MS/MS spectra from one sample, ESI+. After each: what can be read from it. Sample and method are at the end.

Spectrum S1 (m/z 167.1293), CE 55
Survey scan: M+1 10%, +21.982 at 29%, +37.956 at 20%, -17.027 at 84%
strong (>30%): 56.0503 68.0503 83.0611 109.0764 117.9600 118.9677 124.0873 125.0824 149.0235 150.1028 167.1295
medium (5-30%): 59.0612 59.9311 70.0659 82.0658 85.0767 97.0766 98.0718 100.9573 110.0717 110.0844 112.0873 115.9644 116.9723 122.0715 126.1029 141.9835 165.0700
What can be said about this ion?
Ion formula probably C8H15N4+. Confidence 0.81. Elutes at 15.6 min.
Peak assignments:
  167.1295 = precursor
  150.1028 = C8H12N3+
  126.1029 = C6H12N3+
  125.0824 = C5H9N4+
  124.0873 = C6H10N3+
  122.0715 = C6H8N3+
  112.0873 = C5H10N3+
  110.0717 = C5H8N3+
  109.0764 = C6H9N2+
  98.0718 = C4H8N3+
  97.0766 = C5H9N2+
  85.0767 = C4H9N2+
  83.0611 = C4H7N2+
  82.0658 = C5H8N+
  70.0659 = C4H8N+
  68.0503 = C4H6N+
  59.0612 = C2H7N2+
  56.0503 = C3H6N+

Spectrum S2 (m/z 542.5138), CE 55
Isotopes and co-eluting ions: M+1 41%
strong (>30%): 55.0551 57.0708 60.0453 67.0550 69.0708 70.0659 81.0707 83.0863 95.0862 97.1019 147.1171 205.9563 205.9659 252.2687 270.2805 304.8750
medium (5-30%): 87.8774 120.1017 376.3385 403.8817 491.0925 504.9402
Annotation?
Ion C33H68NO4+, likely [M+H]+ of C33H67NO4; structure open. Confidence 0.91. Elutes at 15.6 min.
Peak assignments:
  270.2805 = C17H36NO+
  252.2687 = C17H34N+
  147.1171 = C11H15+
  120.1017 = C5H14NO2+
  97.1019 = C7H13+
  95.0862 = C7H11+
  83.0863 = C6H11+
  81.0707 = C6H9+
  70.0659 = C4H8N+
  69.0708 = C5H9+
  67.0550 = C5H7+
  60.0453 = C2H6NO+
  57.0708 = C4H9+
  55.0551 = C4H7+

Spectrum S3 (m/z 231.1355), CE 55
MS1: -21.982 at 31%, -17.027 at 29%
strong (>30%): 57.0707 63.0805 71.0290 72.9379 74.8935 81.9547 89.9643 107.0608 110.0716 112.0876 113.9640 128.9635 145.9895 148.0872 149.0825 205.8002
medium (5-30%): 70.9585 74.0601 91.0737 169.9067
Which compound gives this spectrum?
Ion formula C11H15N6+; adduct and structure open. This ion alone may not settle the call. Some main peaks are unassigned, so the spectrum may be mixed. Elutes at 15.6 min.

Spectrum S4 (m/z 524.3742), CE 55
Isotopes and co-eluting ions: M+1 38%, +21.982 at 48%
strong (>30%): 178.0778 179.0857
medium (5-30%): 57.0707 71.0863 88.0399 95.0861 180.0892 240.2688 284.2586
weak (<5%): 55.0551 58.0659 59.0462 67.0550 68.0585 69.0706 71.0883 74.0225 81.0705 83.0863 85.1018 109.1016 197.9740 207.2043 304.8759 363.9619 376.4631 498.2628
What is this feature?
Ion formula probably C33H50NO4+. Confidence 0.51. Elutes at 15.6 min.
Peak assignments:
  240.2688 = C16H34N+
  179.0857 = C14H11+
  178.0778 = C14H10+•
  95.0861 = C7H11+
  88.0399 = C3H6NO2+
  81.0705 = C6H9+
  71.0863 = C5H11+
  69.0706 = C5H9+
  67.0550 = C5H7+
  57.0707 = C4H9+

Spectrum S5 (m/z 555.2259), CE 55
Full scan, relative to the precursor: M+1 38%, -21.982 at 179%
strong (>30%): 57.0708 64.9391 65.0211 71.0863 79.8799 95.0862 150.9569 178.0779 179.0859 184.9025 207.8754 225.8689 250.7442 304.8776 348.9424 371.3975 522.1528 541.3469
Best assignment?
Ion formula C34H32N2NaO4+; adduct and structure open. This ion alone may not settle the call. Some main peaks are unassigned, so the spectrum may be mixed. Elutes at 15.6 min.

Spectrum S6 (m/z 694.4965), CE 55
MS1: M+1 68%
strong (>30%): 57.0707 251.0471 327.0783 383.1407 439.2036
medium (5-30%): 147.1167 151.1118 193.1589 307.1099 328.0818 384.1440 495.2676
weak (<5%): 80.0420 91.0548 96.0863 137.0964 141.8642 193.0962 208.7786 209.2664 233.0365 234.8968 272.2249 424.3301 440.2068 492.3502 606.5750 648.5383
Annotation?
Ion formula probably C43H69NO4P+. Elutes at 15.6 min.

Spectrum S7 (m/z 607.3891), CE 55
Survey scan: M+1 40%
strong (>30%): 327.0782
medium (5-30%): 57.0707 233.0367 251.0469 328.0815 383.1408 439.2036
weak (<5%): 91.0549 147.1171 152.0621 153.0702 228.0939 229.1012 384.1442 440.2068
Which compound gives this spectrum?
Ion C38H56O4P+, likely [M+H]+ of C38H55O4P; structure open. Elutes at 15.6 min.

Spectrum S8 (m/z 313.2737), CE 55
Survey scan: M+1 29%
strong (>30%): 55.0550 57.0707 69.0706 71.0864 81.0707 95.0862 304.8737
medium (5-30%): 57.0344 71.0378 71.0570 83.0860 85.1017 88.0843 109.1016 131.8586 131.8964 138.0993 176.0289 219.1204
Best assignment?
Ion formula C19H37O3+; adduct and structure open. Confidence 1.00. Elutes at 15.6 min.
Peak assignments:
  109.1016 = C8H13+
  95.0862 = C7H11+
  85.1017 = C6H13+
  83.0860 = C6H11+
  81.0707 = C6H9+
  71.0864 = C5H11+
  69.0706 = C5H9+
  57.0707 = C4H9+
  57.0344 = C3H5O+
  55.0550 = C4H7+

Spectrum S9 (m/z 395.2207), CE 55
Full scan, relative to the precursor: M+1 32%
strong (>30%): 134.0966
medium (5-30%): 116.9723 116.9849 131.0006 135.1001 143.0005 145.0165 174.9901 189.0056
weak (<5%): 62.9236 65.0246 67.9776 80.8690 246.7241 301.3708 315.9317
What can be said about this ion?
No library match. Formula candidates: C19H32N4O3P+, score 0.11. Fragments with one fitting formula: 134.0966 C9H12N+. Elutes at 15.6 min.

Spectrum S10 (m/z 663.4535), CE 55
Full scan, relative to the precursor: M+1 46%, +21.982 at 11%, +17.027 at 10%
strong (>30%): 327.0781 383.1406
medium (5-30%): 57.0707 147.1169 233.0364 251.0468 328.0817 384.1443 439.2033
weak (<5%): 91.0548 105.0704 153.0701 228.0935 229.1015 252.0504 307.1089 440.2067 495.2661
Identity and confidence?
Ion C42H64O4P+, likely [M+H]+ of C42H63O4P; structure open. Elutes at 15.6 min.

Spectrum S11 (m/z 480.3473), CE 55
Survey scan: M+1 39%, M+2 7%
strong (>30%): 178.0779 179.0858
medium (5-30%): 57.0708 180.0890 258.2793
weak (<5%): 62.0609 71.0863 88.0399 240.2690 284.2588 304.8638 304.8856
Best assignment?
Ion formula probably C31H46NO3+. Confidence 0.85. Elutes at 15.6 min.
Peak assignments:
  258.2793 = C16H36NO+
  179.0858 = C14H11+
  178.0779 = C14H10+•
  57.0708 = C4H9+

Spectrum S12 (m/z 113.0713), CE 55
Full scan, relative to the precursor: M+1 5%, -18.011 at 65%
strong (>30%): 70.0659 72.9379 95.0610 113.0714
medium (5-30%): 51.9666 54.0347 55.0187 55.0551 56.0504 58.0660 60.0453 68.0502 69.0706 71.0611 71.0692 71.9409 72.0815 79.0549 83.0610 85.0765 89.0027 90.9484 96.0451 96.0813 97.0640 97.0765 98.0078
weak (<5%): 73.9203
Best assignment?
Ion formula probably C5H9N2O+. Confidence 0.80. Elutes at 15.6 min.
Peak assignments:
  113.0714 = precursor
  96.0451 = C5H6NO+
  95.0610 = C5H7N2+
  85.0765 = C4H9N2+
  83.0610 = C4H7N2+
  71.0611 = C3H7N2+
  70.0659 = C4H8N+
  68.0502 = C4H6N+
  60.0453 = C2H6NO+
  58.0660 = C3H8N+
  56.0504 = C3H6N+
  55.0551 = C4H7+
  55.0187 = C3H3O+
  54.0347 = C3H4N+

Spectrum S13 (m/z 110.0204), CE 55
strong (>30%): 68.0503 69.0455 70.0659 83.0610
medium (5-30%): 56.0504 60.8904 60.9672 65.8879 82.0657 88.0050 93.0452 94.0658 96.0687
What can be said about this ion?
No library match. No formula scored well. The spectrum may be mixed. Elutes at 15.7 min.

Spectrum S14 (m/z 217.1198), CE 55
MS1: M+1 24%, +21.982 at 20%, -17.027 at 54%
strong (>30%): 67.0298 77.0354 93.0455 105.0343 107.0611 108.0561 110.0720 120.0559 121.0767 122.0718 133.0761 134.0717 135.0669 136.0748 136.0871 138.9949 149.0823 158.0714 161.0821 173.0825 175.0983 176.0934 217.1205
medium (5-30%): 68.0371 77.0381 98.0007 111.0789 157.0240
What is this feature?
Ion formula C10H13N6+; adduct and structure open. This ion alone may not settle the call. Confidence 0.93. Elutes at 15.7 min.
Peak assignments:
  217.1205 = precursor
  176.0934 = C8H10N5+
  175.0983 = C9H11N4+
  173.0825 = C9H9N4+
  161.0821 = C8H9N4+
  158.0714 = C9H8N3+
  149.0823 = C7H9N4+
  136.0871 = C7H10N3+
  136.0748 = C6H8N4+•
  135.0669 = C6H7N4+
  134.0717 = C7H8N3+
  133.0761 = C8H9N2+
  122.0718 = C6H8N3+
  121.0767 = C7H9N2+
  120.0559 = C6H6N3+
  110.0720 = C5H8N3+
  108.0561 = C5H6N3+
  107.0611 = C6H7N2+
  93.0455 = C5H5N2+
  77.0381 = C6H5+
  67.0298 = C3H3N2+

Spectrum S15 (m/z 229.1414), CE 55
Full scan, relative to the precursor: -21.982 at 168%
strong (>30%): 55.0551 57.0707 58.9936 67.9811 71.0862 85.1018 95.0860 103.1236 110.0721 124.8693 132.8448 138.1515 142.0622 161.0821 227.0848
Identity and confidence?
Ion formula probably C10H22NaO4+. The call may need more than this one scan. Elutes at 15.7 min.

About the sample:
Species: Bacteroides thetaiotaomicron
MS platform: Thermo Q-Exactive HF
Preparation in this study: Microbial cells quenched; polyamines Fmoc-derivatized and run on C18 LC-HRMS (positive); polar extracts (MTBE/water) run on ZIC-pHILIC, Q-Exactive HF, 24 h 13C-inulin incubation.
Sample metadata: strain: ATCC 29148; method: Fmoc-derivatization-LC-HRMS; treatment: 13C-labelled inulin tracer; time: 24 h; material: microbial cells
Project: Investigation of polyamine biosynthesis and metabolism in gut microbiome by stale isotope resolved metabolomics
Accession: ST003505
